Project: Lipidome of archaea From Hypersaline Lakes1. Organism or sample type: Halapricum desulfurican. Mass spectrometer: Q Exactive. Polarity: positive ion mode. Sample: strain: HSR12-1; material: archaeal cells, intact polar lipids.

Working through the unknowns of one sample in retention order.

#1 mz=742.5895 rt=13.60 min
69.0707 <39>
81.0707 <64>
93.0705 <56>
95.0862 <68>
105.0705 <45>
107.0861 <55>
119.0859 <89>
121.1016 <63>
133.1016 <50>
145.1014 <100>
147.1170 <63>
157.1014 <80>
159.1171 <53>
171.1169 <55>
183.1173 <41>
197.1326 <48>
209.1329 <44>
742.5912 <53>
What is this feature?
Fragments with one fitting formula: 145.1014 C11H13+, 121.1016 C9H13+, 119.0859 C9H11+, 95.0862 C7H11+, 81.0707 C6H9+. Formula: undetermined. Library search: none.

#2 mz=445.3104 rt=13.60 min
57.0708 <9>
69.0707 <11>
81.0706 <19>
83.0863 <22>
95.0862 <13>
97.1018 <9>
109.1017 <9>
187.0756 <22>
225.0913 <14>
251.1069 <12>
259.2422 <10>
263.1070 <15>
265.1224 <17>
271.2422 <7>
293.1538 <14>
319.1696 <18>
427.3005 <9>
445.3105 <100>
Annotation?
Mass differences fit H2O to 427.3005. Peaks explained: 187.0756 C12H11O2+, 83.0863 C6H11+. Tentatively Menaquinone-4, CC(C)=CCCC(C)=CCCC(C)=CCCC(C)=CCC1=C(C)C(=O)c2ccccc2C1=O or a related isomer (C31H40O2, [M+H]+). Class: Prenol lipids.
Structure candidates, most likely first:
Menaquinone-4, CC(C)=CCCC(C)=CCCC(C)=CCCC(C)=CCC1=C(C)C(=O)c2ccccc2C1=O as [M+H]+, p=28%
CC(C)=CCCC(C)=CCCC(C)=CCCC1(C)C=Cc2c(C)c(O)c3ccccc3c2O1 as [M+H]+, p=27%
CC(C)=CCCC(C)=CCCC(C)=CCCC(C)(O)C=Cc1c(C)c(O)c2ccccc2c1O as [M+H-H2O]+, p=5%
other, p=40%

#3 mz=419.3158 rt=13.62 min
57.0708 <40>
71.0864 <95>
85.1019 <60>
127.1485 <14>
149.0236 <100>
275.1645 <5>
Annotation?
Fragments with one fitting formula: 149.0236 C8H5O3+, 127.1485 C9H19+, 85.1019 C6H13+. Commonly read as 149.0236 (phthalate), though other structures fit. Formula: undetermined. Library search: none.

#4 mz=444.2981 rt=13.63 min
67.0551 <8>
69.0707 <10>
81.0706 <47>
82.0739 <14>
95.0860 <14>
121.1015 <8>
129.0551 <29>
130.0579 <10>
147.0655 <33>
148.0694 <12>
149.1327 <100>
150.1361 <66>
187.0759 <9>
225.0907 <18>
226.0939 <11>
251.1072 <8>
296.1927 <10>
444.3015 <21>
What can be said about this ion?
Fragments with one fitting formula: 129.0551 C6H9O3+, 121.1015 C9H13+, 95.0860 C7H11+, 81.0706 C6H9+. Formula: undetermined. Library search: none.

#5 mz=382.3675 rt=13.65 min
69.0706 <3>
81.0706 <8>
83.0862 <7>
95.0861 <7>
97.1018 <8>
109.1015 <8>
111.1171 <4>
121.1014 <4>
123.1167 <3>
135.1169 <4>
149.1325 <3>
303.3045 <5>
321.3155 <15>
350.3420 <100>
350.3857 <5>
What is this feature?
Mass differences fit CH4O to 350.3420. The ion is C24H48NO2+.

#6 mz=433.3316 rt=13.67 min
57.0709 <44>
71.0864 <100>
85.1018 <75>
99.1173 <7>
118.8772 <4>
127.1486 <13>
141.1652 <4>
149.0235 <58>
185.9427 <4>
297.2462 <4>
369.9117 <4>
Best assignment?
Main product ions: 85.1018 C6H13+, 71.0864 C5H11+. Ion C27H45O4+, likely [M+H]+ of C27H44O4; structure open. Class: Benzene and substituted derivatives.
Structure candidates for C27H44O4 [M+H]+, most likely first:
CC(C)CCCCCCCOC(=O)c1ccccc1C(=O)OCCCCCCC(C)C, p=14%
2-O-decyl 1-O-nonyl benzene-1,2-dicarboxylate, CCCCCCCCCCOC(=O)c1ccccc1C(=O)OCCCCCCCCC, p=9%
other, p=77%

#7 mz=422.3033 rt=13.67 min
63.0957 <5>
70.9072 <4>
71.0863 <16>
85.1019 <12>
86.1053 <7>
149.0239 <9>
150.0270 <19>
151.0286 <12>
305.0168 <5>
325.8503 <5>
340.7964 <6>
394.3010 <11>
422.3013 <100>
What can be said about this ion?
Fragments with one fitting formula: 85.1019 C6H13+, 71.0863 C5H11+. Formula: undetermined. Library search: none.

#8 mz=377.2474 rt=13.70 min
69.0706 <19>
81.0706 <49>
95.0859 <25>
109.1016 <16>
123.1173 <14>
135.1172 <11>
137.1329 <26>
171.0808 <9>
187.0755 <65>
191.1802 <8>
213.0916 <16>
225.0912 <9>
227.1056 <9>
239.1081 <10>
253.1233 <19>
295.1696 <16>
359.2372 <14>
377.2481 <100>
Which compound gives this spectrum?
Mass differences fit H2O to 359.2372. Tentatively CC(C)=CCCC(C)=CCCC(C)=CCC1=C(C)C(=O)c2ccccc2C1=O or a related isomer (C26H32O2, [M+H]+). Class: Prenol lipids.
Structure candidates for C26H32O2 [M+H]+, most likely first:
CC(C)=CCCC(C)=CCCC(C)=CCC1=C(C)C(=O)c2ccccc2C1=O, p=44%
CC(C)=CCCC(C)=CCCC1(C)C=Cc2c(C)c(O)c3ccccc3c2O1, p=8%
other, p=48%
